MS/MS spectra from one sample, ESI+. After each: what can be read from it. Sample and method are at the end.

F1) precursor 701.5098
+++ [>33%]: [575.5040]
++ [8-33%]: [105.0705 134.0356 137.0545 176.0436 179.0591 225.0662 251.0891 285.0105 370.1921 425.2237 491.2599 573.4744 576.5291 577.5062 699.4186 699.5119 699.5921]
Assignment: Tentative composition C39H74O8P+. This scan alone may not settle the call. Eluted at 14.5 min.

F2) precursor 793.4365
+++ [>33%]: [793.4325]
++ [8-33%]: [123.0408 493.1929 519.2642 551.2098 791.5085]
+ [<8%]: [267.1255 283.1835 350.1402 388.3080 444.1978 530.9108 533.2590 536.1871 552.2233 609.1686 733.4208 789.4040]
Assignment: No confident formula. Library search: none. Eluted at 14.3 min.

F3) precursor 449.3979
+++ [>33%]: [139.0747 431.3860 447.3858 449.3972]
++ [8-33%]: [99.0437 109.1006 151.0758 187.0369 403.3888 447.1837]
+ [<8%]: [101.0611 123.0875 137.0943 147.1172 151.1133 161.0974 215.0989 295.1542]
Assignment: Tentative composition C29H53O3+. This scan alone may not settle the call. Eluted at 12.0 min.

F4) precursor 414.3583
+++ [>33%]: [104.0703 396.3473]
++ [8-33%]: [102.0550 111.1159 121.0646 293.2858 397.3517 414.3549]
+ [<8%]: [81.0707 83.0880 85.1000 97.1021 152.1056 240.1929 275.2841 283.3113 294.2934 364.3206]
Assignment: Ion formula C24H48NO4+; adduct and structure open. This scan alone may not settle the call. Eluted at 9.7 min.
Assigned peaks: 414.3549 C24H48NO4+ (precursor); 396.3473 C24H46NO3+ loss of H2O; 121.0646 C8H9O+; 111.1159 C8H15+; 104.0703 C4H10NO2+; 102.0550 C4H8NO2+; 97.1021 C7H13+

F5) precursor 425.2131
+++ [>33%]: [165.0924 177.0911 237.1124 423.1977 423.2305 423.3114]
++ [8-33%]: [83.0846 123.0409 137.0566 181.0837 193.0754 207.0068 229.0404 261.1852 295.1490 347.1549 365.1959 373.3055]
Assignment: No confident formula. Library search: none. Eluted at 12.9 min.

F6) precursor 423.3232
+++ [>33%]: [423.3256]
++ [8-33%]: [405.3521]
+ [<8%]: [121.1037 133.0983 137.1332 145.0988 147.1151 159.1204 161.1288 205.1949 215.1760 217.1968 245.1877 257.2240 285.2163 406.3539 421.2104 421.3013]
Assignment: Small ions: 161.1288 C7H17N2O2+, 137.1332 C10H17+. No confident formula. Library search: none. Eluted at 10.5 min.

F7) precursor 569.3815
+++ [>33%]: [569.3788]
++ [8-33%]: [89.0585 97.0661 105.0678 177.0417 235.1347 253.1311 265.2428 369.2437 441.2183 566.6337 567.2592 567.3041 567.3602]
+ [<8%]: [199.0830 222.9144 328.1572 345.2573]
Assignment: Ion formula C33H54NaO6+; adduct and structure open. This ion alone may not settle the call. Eluted at 10.8 min.

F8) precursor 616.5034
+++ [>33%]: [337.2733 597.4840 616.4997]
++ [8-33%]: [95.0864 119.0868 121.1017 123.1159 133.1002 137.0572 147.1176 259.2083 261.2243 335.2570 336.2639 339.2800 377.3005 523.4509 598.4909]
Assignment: Tentative composition C39H67O5+. The selected precursor is its M+1 isotope peak. Eluted at 12.3 min.

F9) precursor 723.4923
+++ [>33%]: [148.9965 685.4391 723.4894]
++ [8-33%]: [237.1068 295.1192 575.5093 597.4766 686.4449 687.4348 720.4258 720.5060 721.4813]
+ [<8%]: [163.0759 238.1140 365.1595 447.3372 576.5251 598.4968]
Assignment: Tentative composition C39H73NaO8P+. This scan alone may not settle the call. Eluted at 14.4 min.

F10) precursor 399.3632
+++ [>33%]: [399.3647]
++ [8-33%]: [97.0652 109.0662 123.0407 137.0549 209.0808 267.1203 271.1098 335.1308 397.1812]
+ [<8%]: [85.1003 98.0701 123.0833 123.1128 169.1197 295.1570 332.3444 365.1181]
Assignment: Small ions: 97.0652 C6H9O+. No confident formula. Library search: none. Eluted at 13.0 min.

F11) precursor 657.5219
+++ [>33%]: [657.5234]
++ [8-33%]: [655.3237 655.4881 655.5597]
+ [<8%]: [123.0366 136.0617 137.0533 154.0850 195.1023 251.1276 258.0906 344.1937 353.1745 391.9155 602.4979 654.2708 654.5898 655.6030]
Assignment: Small ions: 136.0617 C5H6N5+. No confident formula. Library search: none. Eluted at 12.9 min.

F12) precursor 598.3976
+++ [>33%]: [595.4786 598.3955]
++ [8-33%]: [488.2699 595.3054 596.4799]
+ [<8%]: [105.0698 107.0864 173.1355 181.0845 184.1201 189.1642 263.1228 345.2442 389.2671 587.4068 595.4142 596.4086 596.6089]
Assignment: Small ions: 105.0698 C8H9+. No confident formula. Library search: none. Eluted at 11.0 min.

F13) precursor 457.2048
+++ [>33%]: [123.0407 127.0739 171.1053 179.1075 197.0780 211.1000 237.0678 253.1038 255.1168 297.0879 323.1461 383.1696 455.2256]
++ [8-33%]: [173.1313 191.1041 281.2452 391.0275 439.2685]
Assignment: Tentative composition C20H34NaO10+. This spectrum alone may not be enough to confirm it. Eluted at 14.5 min.

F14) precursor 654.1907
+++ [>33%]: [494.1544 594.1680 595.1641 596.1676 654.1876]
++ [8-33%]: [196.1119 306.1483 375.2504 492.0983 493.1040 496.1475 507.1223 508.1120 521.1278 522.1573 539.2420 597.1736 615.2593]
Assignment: Losses from the precursor: C2H4O2 to 594.1680. No confident formula. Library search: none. Eluted at 10.0 min.

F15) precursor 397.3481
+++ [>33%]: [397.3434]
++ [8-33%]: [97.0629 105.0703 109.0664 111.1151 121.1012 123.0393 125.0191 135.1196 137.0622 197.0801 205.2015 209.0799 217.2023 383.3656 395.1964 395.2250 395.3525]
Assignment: Small ions: 121.1012 C9H13+, 105.0703 C8H9+. No confident formula. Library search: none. Eluted at 12.3 min.

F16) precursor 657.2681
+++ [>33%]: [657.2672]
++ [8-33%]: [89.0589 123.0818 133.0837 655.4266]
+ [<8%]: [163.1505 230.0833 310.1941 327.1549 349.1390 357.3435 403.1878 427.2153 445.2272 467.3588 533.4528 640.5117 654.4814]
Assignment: C37H38N4NaO6+; most likely C37H38N4O6 as [M+Na]+. No structure assigned. This ion alone may not settle the call. Eluted at 10.4 min.
Assigned peaks: 657.2672 C37H38N4NaO6+ (precursor); 445.2272 C31H29N2O+; 349.1390 C17H21N2O6+; 327.1549 C15H23N2O6+; 310.1941 C21H26O2+•; 230.0833 C16H10N2+•

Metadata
Sample origin: Citrus sinensis
Mass spectrometer: maXis 4G
Preparation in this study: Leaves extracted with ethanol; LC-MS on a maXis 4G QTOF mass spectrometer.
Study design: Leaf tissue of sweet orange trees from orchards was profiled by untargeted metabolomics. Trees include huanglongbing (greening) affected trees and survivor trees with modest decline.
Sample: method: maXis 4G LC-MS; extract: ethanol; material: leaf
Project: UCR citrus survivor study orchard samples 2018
